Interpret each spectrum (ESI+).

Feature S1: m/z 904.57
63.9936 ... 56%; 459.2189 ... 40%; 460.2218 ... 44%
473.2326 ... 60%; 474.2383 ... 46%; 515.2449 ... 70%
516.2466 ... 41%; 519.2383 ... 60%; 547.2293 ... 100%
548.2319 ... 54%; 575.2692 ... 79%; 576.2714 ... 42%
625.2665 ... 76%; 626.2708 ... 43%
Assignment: Ion C55H75N4O7+, likely [M+H]+ of C55H74N4O7; structure open. Class: Tetrapyrroles and derivatives. What was isolated is the M+1 isotope of that ion. Confidence 0.85. RT = 10.9 min

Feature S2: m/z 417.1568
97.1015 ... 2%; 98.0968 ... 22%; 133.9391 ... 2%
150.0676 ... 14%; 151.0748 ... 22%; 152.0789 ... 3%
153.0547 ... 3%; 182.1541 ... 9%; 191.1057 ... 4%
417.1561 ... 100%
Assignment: Low-mass fragments fit 153.0547 C8H9O3+, 98.0968 C6H12N+, 97.1015 C7H13+. RT = 10.9 min

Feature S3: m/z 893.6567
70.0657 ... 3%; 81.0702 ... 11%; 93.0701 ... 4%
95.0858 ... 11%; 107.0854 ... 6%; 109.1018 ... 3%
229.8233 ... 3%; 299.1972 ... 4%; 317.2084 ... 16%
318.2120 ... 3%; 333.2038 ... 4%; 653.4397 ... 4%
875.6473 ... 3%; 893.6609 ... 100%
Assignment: Low-mass fragments fit 109.1018 C8H13+, 107.0854 C8H11+, 95.0858 C7H11+, 93.0701 C7H9+, 81.0702 C6H9+, 70.0657 C4H8N+. RT = 11.0 min

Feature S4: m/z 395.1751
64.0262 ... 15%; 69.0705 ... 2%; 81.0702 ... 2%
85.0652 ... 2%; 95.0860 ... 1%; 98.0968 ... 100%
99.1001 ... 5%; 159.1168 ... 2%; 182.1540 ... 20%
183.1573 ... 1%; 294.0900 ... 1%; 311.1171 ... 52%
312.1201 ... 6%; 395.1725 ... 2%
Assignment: Low-mass fragments fit 98.0968 C6H12N+. RT = 10.9 min

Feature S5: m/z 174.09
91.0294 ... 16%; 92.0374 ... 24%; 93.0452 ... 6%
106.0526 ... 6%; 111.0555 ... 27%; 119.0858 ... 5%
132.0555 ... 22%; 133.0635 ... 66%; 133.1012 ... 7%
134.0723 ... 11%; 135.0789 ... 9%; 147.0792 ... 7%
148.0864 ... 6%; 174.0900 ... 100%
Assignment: Low-mass fragments fit 132.0555 C7H6N3+, 119.0858 C9H11+. RT = 10.9 min

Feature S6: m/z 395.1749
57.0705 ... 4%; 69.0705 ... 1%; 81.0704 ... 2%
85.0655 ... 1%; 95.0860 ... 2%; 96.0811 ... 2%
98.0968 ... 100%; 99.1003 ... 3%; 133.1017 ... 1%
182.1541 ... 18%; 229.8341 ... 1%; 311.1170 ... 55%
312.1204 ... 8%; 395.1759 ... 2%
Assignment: Low-mass fragments fit 98.0968 C6H12N+. RT = 11.0 min

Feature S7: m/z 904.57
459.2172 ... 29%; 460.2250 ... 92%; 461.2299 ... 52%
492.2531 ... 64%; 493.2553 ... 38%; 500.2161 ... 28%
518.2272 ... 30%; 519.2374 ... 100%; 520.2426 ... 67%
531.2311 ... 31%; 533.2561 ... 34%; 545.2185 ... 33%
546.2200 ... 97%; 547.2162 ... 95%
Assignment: Best ion formula, uncertain: C55H75N4O7+. What was isolated is the M+1 isotope of that ion. Confidence 0.72. RT = 11.0 min

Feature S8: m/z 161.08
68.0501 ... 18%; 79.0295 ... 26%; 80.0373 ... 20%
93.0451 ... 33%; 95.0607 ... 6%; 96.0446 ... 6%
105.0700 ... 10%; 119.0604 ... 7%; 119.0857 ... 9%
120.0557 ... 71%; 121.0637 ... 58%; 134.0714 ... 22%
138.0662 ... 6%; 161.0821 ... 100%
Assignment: Low-mass fragments fit 96.0446 C5H6NO+, 95.0607 C5H7N2+, 93.0451 C5H5N2+, 79.0295 C4H3N2+, 68.0501 C4H6N+. RT = 10.9 min

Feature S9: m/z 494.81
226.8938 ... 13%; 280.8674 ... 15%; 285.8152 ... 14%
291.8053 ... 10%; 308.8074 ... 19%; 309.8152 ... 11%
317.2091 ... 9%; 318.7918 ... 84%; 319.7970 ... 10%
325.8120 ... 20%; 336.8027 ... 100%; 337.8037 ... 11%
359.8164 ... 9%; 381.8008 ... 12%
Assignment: Likely inorganic or metal-containing ion. Confidence 0.80. RT = 11.0 min

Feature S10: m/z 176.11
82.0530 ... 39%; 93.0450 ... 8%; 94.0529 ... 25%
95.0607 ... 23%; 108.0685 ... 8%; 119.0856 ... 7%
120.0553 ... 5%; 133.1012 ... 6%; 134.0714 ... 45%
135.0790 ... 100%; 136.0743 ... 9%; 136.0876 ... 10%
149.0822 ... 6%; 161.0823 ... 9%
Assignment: No annotation. RT = 10.9 min

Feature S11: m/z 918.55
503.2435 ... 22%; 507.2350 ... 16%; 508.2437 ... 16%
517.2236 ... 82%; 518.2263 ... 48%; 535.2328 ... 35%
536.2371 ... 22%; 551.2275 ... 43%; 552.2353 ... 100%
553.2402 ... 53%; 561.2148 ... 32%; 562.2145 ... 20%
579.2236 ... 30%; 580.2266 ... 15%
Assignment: Best ion formula, uncertain: C55H73N4O8+. What was isolated is the M+1 isotope of that ion. Confidence 0.72. RT = 11.0 min

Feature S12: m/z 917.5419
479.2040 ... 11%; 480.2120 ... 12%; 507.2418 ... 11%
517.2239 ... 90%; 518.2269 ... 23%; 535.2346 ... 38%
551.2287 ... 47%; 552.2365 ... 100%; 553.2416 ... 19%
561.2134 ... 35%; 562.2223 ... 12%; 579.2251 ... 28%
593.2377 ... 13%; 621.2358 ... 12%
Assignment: Unknown. RT = 11.0 min

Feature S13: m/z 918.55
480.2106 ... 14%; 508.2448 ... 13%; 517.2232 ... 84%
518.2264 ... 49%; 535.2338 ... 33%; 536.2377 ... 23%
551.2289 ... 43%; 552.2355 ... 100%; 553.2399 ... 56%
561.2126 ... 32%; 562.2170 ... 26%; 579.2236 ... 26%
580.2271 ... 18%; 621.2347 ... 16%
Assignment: Best ion formula, uncertain: C55H73N4O8+. Class: Tetrapyrroles and derivatives. What was isolated is the M+1 isotope of that ion. Confidence 0.72. RT = 10.9 min

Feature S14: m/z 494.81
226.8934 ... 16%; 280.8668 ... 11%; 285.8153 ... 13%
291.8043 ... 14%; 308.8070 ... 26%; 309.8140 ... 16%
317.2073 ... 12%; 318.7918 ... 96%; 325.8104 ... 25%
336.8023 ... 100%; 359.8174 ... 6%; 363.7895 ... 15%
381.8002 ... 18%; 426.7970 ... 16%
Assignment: Likely inorganic or metal-containing ion. Confidence 0.80. RT = 10.9 min

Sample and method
Species: Euphorbiaceae
Acquired on: Q-Exactive Plus
Preparation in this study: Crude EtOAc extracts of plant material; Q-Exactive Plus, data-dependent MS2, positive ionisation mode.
Material: plant crude extract
Extract: ethyl acetate
Setting: New Caledonia
Method: Q-Exactive Plus, ddMS2, positive mode
Title: New Caledonian Euphorbiaceae part1
